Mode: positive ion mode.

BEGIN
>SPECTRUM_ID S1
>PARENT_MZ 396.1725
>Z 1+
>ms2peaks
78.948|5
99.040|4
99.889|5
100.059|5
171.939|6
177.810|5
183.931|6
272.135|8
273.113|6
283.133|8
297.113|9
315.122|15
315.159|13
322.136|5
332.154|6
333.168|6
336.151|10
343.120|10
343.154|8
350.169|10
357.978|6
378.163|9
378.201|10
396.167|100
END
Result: Tentative composition C20H27O8+. What was isolated is the M+1 isotope of that ion. It comes off at 5.8 min.

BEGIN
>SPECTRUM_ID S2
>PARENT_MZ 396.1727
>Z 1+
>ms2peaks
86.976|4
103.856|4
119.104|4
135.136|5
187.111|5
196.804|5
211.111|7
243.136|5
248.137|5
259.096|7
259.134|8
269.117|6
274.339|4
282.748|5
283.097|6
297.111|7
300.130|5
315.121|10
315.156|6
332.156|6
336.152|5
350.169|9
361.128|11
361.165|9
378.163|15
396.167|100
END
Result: Tentative composition C20H27O8+. What was isolated is the M+1 isotope of that ion. It comes off at 5.5 min.

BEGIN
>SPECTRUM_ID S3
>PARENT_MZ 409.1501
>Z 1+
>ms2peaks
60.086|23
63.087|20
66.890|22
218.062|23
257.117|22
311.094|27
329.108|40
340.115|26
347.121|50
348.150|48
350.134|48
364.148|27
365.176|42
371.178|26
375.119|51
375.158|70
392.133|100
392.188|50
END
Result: Tentative composition C20H25O9+. A better scan would help confirm this. Some main peaks are unassigned, so the spectrum may be mixed. It comes off at 3.9 min.

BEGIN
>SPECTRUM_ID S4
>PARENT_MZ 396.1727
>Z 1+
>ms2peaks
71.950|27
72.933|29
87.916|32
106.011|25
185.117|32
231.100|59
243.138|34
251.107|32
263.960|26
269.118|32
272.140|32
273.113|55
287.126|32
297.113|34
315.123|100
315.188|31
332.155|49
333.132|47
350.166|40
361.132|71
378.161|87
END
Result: Composition C20H27O8+; not identified further. What was isolated is the M+1 isotope of that ion. It comes off at 5.4 min.

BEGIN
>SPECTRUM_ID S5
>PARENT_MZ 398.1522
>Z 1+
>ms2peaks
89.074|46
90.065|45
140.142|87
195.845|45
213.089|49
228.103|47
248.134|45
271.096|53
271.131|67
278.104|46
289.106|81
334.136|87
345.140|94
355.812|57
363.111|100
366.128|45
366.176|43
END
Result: Tentative composition C19H25O9+. What was isolated is the M+1 isotope of that ion. It comes off at 4.6 min.

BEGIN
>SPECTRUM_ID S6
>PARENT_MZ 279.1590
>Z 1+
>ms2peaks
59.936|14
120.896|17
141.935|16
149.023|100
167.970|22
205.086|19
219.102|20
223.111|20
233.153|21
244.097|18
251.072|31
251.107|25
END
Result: Tentatively Dibutyl phthalate, CCCCOC(=O)c1ccccc1C(=O)OCCCC or a related isomer (C16H22O4, [M+H]+). It comes off at 3.7 min.

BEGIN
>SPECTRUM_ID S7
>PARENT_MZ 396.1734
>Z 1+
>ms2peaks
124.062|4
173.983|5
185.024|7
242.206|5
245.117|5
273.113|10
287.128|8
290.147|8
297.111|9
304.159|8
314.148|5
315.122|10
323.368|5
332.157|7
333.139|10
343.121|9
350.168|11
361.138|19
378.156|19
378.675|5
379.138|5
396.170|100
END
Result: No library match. No formula scored well. Neutral losses: CH2O2 to 350.168, CH2O2 + H2O to 332.157. It comes off at 4.7 min.

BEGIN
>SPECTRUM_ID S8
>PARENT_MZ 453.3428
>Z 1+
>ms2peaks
64.092|2
125.053|2
137.861|2
143.154|3 [C8H19N2+]
163.094|2
237.776|2
322.250|8
326.280|14
336.228|4
372.161|2
376.154|2
390.121|3
390.166|5
418.161|5
435.149|5
435.332|50 [C24H43N4O3+ loss of H2O]
453.341|100 [precursor]
END
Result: Likely formula C24H44N4O4 ([M+H]+, ion C24H45N4O4+). Class: Lactams. It comes off at 4.1 min.
Possible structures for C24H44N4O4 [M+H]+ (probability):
  O=C1CCCCCNC(=O)CCCCCNC(=O)CCCCCNC(=O)CCCCCN1 0.19
  O=C1CCCCC(=O)NCCCCCCNC(=O)CCCCC(=O)NCCCCCCN1 0.12
  not listed 0.69

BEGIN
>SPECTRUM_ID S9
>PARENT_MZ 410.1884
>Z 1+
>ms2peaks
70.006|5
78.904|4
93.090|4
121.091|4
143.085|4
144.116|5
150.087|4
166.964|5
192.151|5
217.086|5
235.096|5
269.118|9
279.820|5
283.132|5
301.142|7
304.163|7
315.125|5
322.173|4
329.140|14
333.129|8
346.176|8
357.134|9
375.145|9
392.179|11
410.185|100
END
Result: Tentative composition C21H29O8+. What was isolated is the M+1 isotope of that ion. It comes off at 5.9 min.

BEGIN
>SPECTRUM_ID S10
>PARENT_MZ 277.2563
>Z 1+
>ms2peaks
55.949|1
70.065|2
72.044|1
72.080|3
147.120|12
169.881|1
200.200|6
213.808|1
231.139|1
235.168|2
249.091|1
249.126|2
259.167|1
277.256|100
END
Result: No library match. No formula scored well. By mass alone: 72.080 C4H10N+, 70.065 C4H8N+. Commonly read as 70.065 (proline immonium), though other structures fit. It comes off at 6.9 min.

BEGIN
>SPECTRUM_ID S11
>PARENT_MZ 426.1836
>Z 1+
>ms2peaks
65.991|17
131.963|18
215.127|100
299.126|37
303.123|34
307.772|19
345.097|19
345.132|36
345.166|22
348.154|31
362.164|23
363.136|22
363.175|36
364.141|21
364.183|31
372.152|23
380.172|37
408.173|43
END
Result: Tentative composition C21H29O9+. What was isolated is the M+1 isotope of that ion. It comes off at 5.6 min.

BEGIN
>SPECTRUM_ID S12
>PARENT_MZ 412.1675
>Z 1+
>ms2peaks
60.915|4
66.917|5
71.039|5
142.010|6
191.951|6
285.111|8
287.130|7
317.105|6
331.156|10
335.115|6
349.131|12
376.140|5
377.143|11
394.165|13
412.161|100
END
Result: Tentative composition C20H27O9+. What was isolated is the M+1 isotope of that ion. It comes off at 4.8 min.

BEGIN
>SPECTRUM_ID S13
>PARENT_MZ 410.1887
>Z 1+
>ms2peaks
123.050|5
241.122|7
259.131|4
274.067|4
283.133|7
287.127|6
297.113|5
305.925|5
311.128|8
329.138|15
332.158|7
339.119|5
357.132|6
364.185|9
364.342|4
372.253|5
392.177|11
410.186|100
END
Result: Tentative composition C21H29O8+. What was isolated is the M+1 isotope of that ion. It comes off at 5.8 min.

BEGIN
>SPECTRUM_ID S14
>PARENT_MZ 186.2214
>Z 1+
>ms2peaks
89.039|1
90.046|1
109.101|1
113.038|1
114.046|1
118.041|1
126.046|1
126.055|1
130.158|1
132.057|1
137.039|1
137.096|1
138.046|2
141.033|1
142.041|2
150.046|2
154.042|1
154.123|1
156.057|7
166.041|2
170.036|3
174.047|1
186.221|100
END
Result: Tentative composition C12H28N+. This spectrum alone may not be enough to confirm it. It comes off at 5.2 min.

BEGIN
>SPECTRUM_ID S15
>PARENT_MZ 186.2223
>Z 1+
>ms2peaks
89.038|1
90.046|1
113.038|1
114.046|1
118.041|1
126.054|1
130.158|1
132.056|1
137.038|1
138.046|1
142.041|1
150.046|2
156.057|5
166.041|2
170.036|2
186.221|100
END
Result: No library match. No formula scored well. By mass alone: 130.158 C8H20N+. It comes off at 5.1 min.

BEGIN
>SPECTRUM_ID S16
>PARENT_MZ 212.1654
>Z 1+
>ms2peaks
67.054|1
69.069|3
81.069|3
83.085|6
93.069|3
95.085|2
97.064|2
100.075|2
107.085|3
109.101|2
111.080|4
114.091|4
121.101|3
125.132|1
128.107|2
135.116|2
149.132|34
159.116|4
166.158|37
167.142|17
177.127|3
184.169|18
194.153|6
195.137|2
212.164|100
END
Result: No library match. No formula scored well. Neutral losses: H2O to 194.153, CO to 184.169, CH3NO to 167.142, CH2O2 to 166.158. By mass alone: 167.142 C11H19O+, 166.158 C11H20N+, 149.132 C11H17+, 135.116 C10H15+, 128.107 C7H14NO+, 121.101 C9H13+, 114.091 C6H12NO+, 111.080 C7H11O+, 109.101 C8H13+, 107.085 C8H11+, 100.075 C5H10NO+, 97.064 C6H9O+, 95.085 C7H11+, 93.069 C7H9+, 83.085 C6H11+, 81.069 C6H9+, 69.069 C5H9+. It comes off at 5.9 min.

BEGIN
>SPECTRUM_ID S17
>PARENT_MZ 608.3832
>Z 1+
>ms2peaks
56.945|5
78.894|10
87.043|17 [C4H7O2+]
89.059|100 [C4H9O2+]
107.069|7 [C4H11O3+]
124.879|7
130.085|7
131.069|12 [C6H11O3+]
133.085|97 [C6H13O3+]
152.029|8
175.950|6
177.110|19 [C8H17O4+]
180.126|7
294.762|7
427.969|6
445.310|7
464.780|6
506.538|8
END
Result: [M+NH4]+ of C26H54O14; best candidate, uncertain: HO-PEG13-OH, OCCOCCOCCOCCOCCOCCOCCOCCOCCOCCOCCOCCOCCO. A better scan would help confirm this. It comes off at 4.0 min.
Possible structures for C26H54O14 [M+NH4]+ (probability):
  HO-PEG13-OH, OCCOCCOCCOCCOCCOCCOCCOCCOCCOCCOCCOCCOCCO 0.62
  not listed 0.38

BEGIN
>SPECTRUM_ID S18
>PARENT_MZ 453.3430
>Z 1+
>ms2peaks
209.164|12 [C12H21N2O+]
228.159|5 [C12H22NO3+]
322.248|34 [C18H32N3O2+ loss of C6H13NO2]
340.257|8 [C18H34N3O3+ loss of C6H11NO]
435.187|5
435.331|96 [C24H43N4O3+ loss of H2O]
453.342|100 [precursor]
END
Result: [M+H]+ of C24H44N4O4; best candidate, uncertain: O=C1CCCCCNC(=O)CCCCCNC(=O)CCCCCNC(=O)CCCCCN1. It comes off at 3.9 min.
Possible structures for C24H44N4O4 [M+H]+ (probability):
  O=C1CCCCCNC(=O)CCCCCNC(=O)CCCCCNC(=O)CCCCCN1 0.62
  not listed 0.38

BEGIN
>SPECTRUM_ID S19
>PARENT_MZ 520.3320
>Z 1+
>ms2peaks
67.015|4
87.044|4
89.059|92 [C4H9O2+ (*CCOCCO)]
101.968|3
107.070|10 [C4H11O3+ (*OCCOCCO)]
110.143|3
131.027|3
133.085|100 [C6H13O3+ (*CCOCCOCCO)]
135.055|4
165.975|4
177.111|20 [C8H17O4+ (*CCOCCOCCOCCO)]
194.016|4
194.824|4
203.110|4
293.728|4
329.833|4
351.242|3
376.398|3
437.397|4
478.129|4
478.934|4
485.162|6
END
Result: Likely undecaethylene glycol, OCCOCCOCCOCCOCCOCCOCCOCCOCCOCCOCCO (C22H46O12, [M+NH4]+). A better scan would help confirm this. It comes off at 3.7 min.
Possible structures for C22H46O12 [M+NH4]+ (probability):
  undecaethylene glycol, OCCOCCOCCOCCOCCOCCOCCOCCOCCOCCOCCO 0.79
  CCOC(O)COCCOCCOCCOCCOCCOCCOCCOCCOCCO 0.05
  not listed 0.16

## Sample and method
Source given for the study: environmental samples
Mass spectrometer: Q Exactive
Sample metadata: material: deep seawater dissolved organic matter; setting: Eastern Tropical North Pacific, deep water (>500 m)
Dataset: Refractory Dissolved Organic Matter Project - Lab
Tags: dissolved organic matter
